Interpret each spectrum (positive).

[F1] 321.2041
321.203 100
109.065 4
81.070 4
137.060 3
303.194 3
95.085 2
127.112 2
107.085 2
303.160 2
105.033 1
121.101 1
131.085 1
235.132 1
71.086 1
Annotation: Neutral losses: H2O to 303.194. Candidate ion formulas, none certain: C19H29O4+ 0.82; C17H30NaO4+ 0.10. The first would be C19H28O4 as [M+H]+. Under C19H29O4+: fragments: 235.132 C14H19O3+, 137.060 C8H9O2+, 131.085 C10H11+, 127.112 C8H15O+, 121.101 C9H13+, 109.065 C7H9O+, 107.085 C8H11+, 105.033 C7H5O+, 95.085 C7H11+, 81.070 C6H9+, 71.086 C5H11+. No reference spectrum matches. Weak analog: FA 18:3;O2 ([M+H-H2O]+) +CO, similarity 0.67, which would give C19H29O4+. Observed at 280 s.

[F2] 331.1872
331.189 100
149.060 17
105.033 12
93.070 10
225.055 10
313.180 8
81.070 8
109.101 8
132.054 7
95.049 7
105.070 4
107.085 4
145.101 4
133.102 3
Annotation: Ion formula probably C18H28NaO4+. Observed at 281 s.
Annotated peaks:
- 331.189 precursor
- 149.060 C9H9O2+
- 145.101 C11H13+
- 133.102 C10H13+
- 109.101 C8H13+
- 107.085 C8H11+
- 105.070 C8H9+
- 105.033 C7H5O+
- 95.049 C6H7O+
- 93.070 C7H9+
- 81.070 C6H9+

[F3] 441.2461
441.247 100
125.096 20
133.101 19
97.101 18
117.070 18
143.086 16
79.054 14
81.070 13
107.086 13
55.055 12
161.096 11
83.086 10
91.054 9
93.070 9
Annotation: Ion formula probably C21H38NaO8+. Another ion of the same compound would help confirm this. Observed at 281 s.
Annotated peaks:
- 441.247 precursor
- 161.096 C11H13O+
- 143.086 C11H11+
- 133.101 C10H13+
- 125.096 C8H13O+
- 117.070 C9H9+
- 107.086 C8H11+
- 97.101 C7H13+
- 93.070 C7H9+
- 91.054 C7H7+
- 83.086 C6H11+
- 81.070 C6H9+
- 79.054 C6H7+
- 55.055 C4H7+

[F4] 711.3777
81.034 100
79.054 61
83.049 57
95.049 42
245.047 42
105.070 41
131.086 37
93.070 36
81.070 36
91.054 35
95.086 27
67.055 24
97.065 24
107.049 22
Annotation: Candidate ion formulas, none certain: C33H59O16+ 0.71. The first would be C33H58O16 as [M+H]+. Under C33H59O16+: fragment formulas: 131.086 C10H11+, 107.049 C7H7O+, 105.070 C8H9+, 97.065 C6H9O+, 95.086 C7H11+, 95.049 C6H7O+, 93.070 C7H9+, 91.054 C7H7+, 83.049 C5H7O+, 81.070 C6H9+, 81.034 C5H5O+, 79.054 C6H7+, 67.055 C5H7+. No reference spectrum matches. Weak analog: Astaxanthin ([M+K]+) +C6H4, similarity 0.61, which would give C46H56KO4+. Observed at 281 s.

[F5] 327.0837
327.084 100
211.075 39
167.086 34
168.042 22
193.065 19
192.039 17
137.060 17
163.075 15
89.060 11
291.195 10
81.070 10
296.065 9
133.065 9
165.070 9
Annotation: Ion C16H16NaO6+, likely [M+Na]+ of C16H16O6; structure open. Observed at 282 s.
Annotated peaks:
- 327.084 precursor
- 296.065 C15H13NaO5+•
- 211.075 C14H11O2+
- 193.065 C14H9O+
- 192.039 C8H9NaO4+•
- 168.042 C8H8O4+•
- 167.086 C13H11+
- 165.070 C13H9+
- 163.075 C10H11O2+
- 137.060 C8H9O2+
- 133.065 C9H9O+
- 89.060 C4H9O2+
- 81.070 C6H9+

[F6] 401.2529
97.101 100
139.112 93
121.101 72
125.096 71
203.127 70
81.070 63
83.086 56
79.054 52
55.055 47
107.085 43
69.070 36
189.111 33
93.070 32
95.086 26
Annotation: Ion C21H37O7+, likely [M+H]+ of C21H36O7; structure open. A better scan would help confirm this. Observed at 282 s.
Annotated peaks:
- 203.127 C10H19O4+
- 189.111 C9H17O4+
- 139.112 C9H15O+
- 125.096 C8H13O+
- 121.101 C9H13+
- 107.085 C8H11+
- 97.101 C7H13+
- 95.086 C7H11+
- 93.070 C7H9+
- 83.086 C6H11+
- 81.070 C6H9+
- 79.054 C6H7+
- 69.070 C5H9+
- 55.055 C4H7+

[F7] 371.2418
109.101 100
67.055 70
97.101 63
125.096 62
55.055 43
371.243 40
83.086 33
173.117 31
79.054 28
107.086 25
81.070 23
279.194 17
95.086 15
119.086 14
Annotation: Ion C20H35O6+, likely [M+H]+ of C20H34O6; structure open. Observed at 282 s.
Annotated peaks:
- 371.243 precursor
- 279.194 C17H27O3+ (C3H8O3 lost)
- 173.117 C9H17O3+
- 125.096 C8H13O+
- 119.086 C9H11+
- 109.101 C8H13+
- 107.086 C8H11+
- 97.101 C7H13+
- 95.086 C7H11+
- 83.086 C6H11+
- 81.070 C6H9+
- 79.054 C6H7+
- 67.055 C5H7+
- 55.055 C4H7+

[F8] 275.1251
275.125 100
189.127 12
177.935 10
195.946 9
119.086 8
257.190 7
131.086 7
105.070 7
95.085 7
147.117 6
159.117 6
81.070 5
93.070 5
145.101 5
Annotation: Ion formula probably C14H20NaO4+. Observed at 283 s.
Annotated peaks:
- 275.125 precursor
- 189.127 C13H17O+ (CH3NaO3 lost)
- 159.117 C12H15+
- 147.117 C11H15+
- 145.101 C11H13+
- 131.086 C10H11+
- 119.086 C9H11+
- 105.070 C8H9+
- 95.085 C7H11+
- 93.070 C7H9+
- 81.070 C6H9+

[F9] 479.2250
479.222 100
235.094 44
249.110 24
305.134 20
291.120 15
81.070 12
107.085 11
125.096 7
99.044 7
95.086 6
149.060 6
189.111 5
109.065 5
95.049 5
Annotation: Ion C23H36NaO9+, likely [M+Na]+ of C23H36O9; structure open. Observed at 283 s.
Annotated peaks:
- 479.222 precursor
- 291.120 C14H20NaO5+
- 249.110 C12H18NaO4+
- 235.094 C11H16NaO4+
- 149.060 C9H9O2+
- 125.096 C8H13O+
- 109.065 C7H9O+
- 107.085 C8H11+
- 99.044 C5H7O2+
- 95.086 C7H11+
- 95.049 C6H7O+
- 81.070 C6H9+

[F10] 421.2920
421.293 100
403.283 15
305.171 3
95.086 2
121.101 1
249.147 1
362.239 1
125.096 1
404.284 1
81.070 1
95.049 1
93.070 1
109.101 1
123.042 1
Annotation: Ion formula probably C23H42NaO5+. Observed at 284 s.
Annotated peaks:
- 421.293 precursor
- 403.283 C23H40NaO4+ (H2O lost)
- 305.171 C16H26NaO4+
- 249.147 C13H22NaO3+
- 125.096 C8H13O+
- 123.042 C5H8NaO2+
- 121.101 C9H13+
- 109.101 C8H13+
- 95.086 C7H11+
- 95.049 C6H7O+
- 93.070 C7H9+
- 81.070 C6H9+

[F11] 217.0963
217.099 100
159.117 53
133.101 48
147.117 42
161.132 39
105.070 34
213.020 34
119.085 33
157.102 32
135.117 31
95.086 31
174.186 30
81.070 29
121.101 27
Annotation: Fragments with one fitting formula: 133.101 C10H13+, 121.101 C9H13+, 119.085 C9H11+, 105.070 C8H9+, 95.086 C7H11+, 81.070 C6H9+. Formula: undetermined. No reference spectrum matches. Observed at 284 s.

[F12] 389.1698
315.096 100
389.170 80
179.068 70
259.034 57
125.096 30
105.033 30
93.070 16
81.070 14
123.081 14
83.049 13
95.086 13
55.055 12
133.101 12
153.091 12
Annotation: Fragments with one fitting formula: 133.101 C10H13+, 125.096 C8H13O+, 123.081 C8H11O+, 95.086 C7H11+, 93.070 C7H9+, 83.049 C5H7O+, 81.070 C6H9+, 55.055 C4H7+. Formula: undetermined. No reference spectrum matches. Observed at 285 s.

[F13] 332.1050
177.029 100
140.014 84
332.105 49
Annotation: Ion formula probably C12H24NNaO4PS+. Observed at 285 s.
Annotated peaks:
- 332.105 precursor
- 177.029 C4H11NaO4P+

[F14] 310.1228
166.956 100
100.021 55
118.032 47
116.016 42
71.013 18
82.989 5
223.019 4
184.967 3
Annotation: Ion formula probably C12H25NO4PS+. Observed at 285 s.
Structure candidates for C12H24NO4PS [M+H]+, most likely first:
- CCCCOP(=O)(OCCCC)SC=CC(=O)NC (in silico) (13%)
- not listed (87%)
Annotated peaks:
- 223.019 C7H12O4PS+ (C5H13N lost)
- 166.956 C3H4O4PS+
- 118.032 C4H8NOS+
- 116.016 C4H6NOS+
- 100.021 C4H6NS+
- 82.989 H4O3P+

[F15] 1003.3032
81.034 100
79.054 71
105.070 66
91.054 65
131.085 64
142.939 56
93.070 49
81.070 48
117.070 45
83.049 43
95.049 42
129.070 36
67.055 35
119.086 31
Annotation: Fragments with one fitting formula: 131.085 C10H11+, 129.070 C10H9+, 119.086 C9H11+, 117.070 C9H9+, 105.070 C8H9+, 95.049 C6H7O+, 93.070 C7H9+, 91.054 C7H7+, 81.070 C6H9+, 81.034 C5H5O+, 79.054 C6H7+, 67.055 C5H7+. Possible markers: 91.054 (benzyl or tropylium). Formula: undetermined. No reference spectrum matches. Observed at 285 s.

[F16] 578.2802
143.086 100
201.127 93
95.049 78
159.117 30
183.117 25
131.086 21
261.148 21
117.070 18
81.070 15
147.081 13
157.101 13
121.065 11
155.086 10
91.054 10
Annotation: Ion C26H44NO13+, likely [M+NH4]+ of C26H40O13; structure open. Observed at 286 s.
Annotated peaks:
- 261.148 C16H21O3+
- 201.127 C14H17O+
- 183.117 C14H15+
- 159.117 C12H15+
- 157.101 C12H13+
- 155.086 C12H11+
- 147.081 C10H11O+
- 143.086 C11H11+
- 131.086 C10H11+
- 121.065 C8H9O+
- 117.070 C9H9+
- 95.049 C6H7O+
- 91.054 C7H7+
- 81.070 C6H9+

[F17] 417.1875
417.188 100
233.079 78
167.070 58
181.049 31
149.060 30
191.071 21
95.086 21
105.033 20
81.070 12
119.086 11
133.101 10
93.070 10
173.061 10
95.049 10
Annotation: Ion C21H30NaO7+, likely [M+Na]+ of C21H30O7; structure open. A better scan would help confirm this. Observed at 286 s.
Annotated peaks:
- 417.188 precursor
- 233.079 C11H14NaO4+
- 191.071 C11H11O3+
- 181.049 C9H9O4+
- 167.070 C9H11O3+
- 149.060 C9H9O2+
- 133.101 C10H13+
- 119.086 C9H11+
- 105.033 C7H5O+
- 95.086 C7H11+
- 95.049 C6H7O+
- 93.070 C7H9+
- 81.070 C6H9+

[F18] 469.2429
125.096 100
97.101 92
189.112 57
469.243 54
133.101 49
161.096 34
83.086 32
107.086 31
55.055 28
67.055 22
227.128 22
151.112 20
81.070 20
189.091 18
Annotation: Ion formula probably C24H37O9+. Observed at 286 s.
Annotated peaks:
- 469.243 precursor
- 227.128 C12H19O4+
- 189.112 C9H17O4+
- 189.091 C12H13O2+
- 161.096 C11H13O+
- 151.112 C10H15O+
- 133.101 C10H13+
- 125.096 C8H13O+
- 107.086 C8H11+
- 97.101 C7H13+
- 83.086 C6H11+
- 81.070 C6H9+
- 67.055 C5H7+
- 55.055 C4H7+

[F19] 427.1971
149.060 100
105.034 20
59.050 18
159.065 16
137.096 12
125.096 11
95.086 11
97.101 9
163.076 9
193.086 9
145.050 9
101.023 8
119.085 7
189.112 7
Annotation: Fragments with one fitting formula: 137.096 C9H13O+, 125.096 C8H13O+, 119.085 C9H11+, 101.023 C4H5O3+, 97.101 C7H13+, 95.086 C7H11+, 59.050 C3H7O+. Candidate ion formulas, none certain: C22H27N4O5+ 0.49; C21H31O9+ 0.34. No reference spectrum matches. Observed at 286 s.

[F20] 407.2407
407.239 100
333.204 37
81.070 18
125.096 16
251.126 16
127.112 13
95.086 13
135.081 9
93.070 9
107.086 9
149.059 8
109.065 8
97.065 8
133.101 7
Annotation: Fragments with one fitting formula: 135.081 C9H11O+, 133.101 C10H13+, 127.112 C8H15O+, 125.096 C8H13O+, 109.065 C7H9O+, 107.086 C8H11+, 97.065 C6H9O+, 95.086 C7H11+, 93.070 C7H9+, 81.070 C6H9+. Candidate ion formulas, none certain: C21H36NaO6+ 0.09. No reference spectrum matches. Observed at 287 s.

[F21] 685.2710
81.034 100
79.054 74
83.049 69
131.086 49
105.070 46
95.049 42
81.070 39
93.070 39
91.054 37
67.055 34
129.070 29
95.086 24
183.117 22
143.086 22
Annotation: Candidate ion formulas, none certain: C32H45O16+ 0.58. The first would be C32H44O16 as [M+H]+. Under C32H45O16+: fragments: 183.117 C14H15+, 143.086 C11H11+, 131.086 C10H11+, 129.070 C10H9+, 105.070 C8H9+, 95.086 C7H11+, 95.049 C6H7O+, 93.070 C7H9+, 91.054 C7H7+, 83.049 C5H7O+, 81.070 C6H9+, 81.034 C5H5O+, 79.054 C6H7+, 67.055 C5H7+. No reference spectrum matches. Observed at 287 s.

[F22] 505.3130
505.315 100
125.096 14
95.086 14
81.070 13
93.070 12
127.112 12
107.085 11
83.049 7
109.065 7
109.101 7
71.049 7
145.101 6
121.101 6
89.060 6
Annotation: Fragments with one fitting formula: 145.101 C11H13+, 125.096 C8H13O+, 121.101 C9H13+, 109.101 C8H13+, 109.065 C7H9O+, 107.085 C8H11+, 95.086 C7H11+, 93.070 C7H9+, 89.060 C4H9O2+, 83.049 C5H7O+, 81.070 C6H9+, 71.049 C4H7O+. Possible markers: 89.060 (polyethylene glycol unit). Candidate ion formulas, none certain: C29H45O7+ 0.22. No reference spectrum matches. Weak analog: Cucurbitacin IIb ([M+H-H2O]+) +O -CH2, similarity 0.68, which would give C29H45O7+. Observed at 287 s.

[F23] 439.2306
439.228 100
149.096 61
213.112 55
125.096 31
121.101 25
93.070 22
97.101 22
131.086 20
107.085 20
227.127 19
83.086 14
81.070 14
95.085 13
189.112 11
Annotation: Ion formula probably C21H36NaO8+. Another ion of the same compound would help confirm this. Observed at 287 s.
Annotated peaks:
- 439.228 precursor
- 227.127 C12H19O4+
- 213.112 C11H17O4+
- 189.112 C9H17O4+
- 149.096 C10H13O+
- 131.086 C10H11+
- 125.096 C8H13O+
- 121.101 C9H13+
- 107.085 C8H11+
- 97.101 C7H13+
- 95.085 C7H11+
- 93.070 C7H9+
- 83.086 C6H11+
- 81.070 C6H9+

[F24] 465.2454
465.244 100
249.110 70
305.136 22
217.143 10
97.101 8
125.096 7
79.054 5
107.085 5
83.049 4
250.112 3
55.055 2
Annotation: Ion C23H38NaO8+, likely [M+Na]+ of C23H38O8; structure open. Observed at 288 s.
Annotated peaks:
- 465.244 precursor
- 305.136 C15H22NaO5+
- 249.110 C12H18NaO4+
- 217.143 C11H21O4+
- 125.096 C8H13O+
- 107.085 C8H11+
- 97.101 C7H13+
- 83.049 C5H7O+
- 79.054 C6H7+

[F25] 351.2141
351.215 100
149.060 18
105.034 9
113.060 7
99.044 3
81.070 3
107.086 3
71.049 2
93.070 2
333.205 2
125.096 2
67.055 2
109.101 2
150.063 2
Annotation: Ion formula probably C20H31O5+. A better scan would help confirm this. Observed at 288 s.
Annotated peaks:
- 351.215 precursor
- 333.205 C20H29O4+ (H2O lost)
- 149.060 C9H9O2+
- 125.096 C8H13O+
- 113.060 C6H9O2+
- 109.101 C8H13+
- 107.086 C8H11+
- 105.034 C7H5O+
- 99.044 C5H7O2+
- 93.070 C7H9+
- 81.070 C6H9+
- 71.049 C4H7O+
- 67.055 C5H7+

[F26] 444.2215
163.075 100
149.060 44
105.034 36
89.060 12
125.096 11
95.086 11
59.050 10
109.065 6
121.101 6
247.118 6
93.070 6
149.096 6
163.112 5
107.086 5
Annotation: Ion C21H34NO9+, likely [M+NH4]+ of C21H30O9; structure open. A better scan would help confirm this. Observed at 289 s.
Annotated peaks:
- 247.118 C11H19O6+
- 163.112 C11H15O+
- 163.075 C10H11O2+
- 149.096 C10H13O+
- 149.060 C9H9O2+
- 125.096 C8H13O+
- 121.101 C9H13+
- 109.065 C7H9O+
- 107.086 C8H11+
- 105.034 C7H5O+
- 95.086 C7H11+
- 93.070 C7H9+
- 89.060 C4H9O2+
- 59.050 C3H7O+

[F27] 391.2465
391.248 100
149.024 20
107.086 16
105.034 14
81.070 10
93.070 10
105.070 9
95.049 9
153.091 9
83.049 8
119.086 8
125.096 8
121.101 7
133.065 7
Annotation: Ion formula probably C23H35O5+. Observed at 289 s.
Annotated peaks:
- 391.248 precursor
- 153.091 C9H13O2+
- 149.024 C8H5O3+
- 133.065 C9H9O+
- 125.096 C8H13O+
- 121.101 C9H13+
- 119.086 C9H11+
- 107.086 C8H11+
- 105.070 C8H9+
- 105.034 C7H5O+
- 95.049 C6H7O+
- 93.070 C7H9+
- 83.049 C5H7O+
- 81.070 C6H9+

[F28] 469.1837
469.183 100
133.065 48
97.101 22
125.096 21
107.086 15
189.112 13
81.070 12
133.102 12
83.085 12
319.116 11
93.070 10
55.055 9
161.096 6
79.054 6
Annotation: Ion formula probably C24H30NaO8+. A better scan would help confirm this. Observed at 289 s.
Annotated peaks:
- 469.183 precursor
- 319.116 C15H20NaO6+
- 189.112 C9H17O4+
- 161.096 C11H13O+
- 133.102 C10H13+
- 133.065 C9H9O+
- 125.096 C8H13O+
- 107.086 C8H11+
- 97.101 C7H13+
- 93.070 C7H9+
- 83.085 C6H11+
- 81.070 C6H9+
- 79.054 C6H7+
- 55.055 C4H7+

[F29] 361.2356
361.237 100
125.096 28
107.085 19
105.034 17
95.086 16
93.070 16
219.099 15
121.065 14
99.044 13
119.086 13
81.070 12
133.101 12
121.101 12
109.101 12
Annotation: Ion formula probably C22H33O4+. Observed at 290 s.
Annotated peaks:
- 361.237 precursor
- 133.101 C10H13+
- 125.096 C8H13O+
- 121.101 C9H13+
- 121.065 C8H9O+
- 119.086 C9H11+
- 109.101 C8H13+
- 107.085 C8H11+
- 105.034 C7H5O+
- 99.044 C5H7O2+
- 95.086 C7H11+
- 93.070 C7H9+
- 81.070 C6H9+

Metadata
Instrument: Q Exactive
Study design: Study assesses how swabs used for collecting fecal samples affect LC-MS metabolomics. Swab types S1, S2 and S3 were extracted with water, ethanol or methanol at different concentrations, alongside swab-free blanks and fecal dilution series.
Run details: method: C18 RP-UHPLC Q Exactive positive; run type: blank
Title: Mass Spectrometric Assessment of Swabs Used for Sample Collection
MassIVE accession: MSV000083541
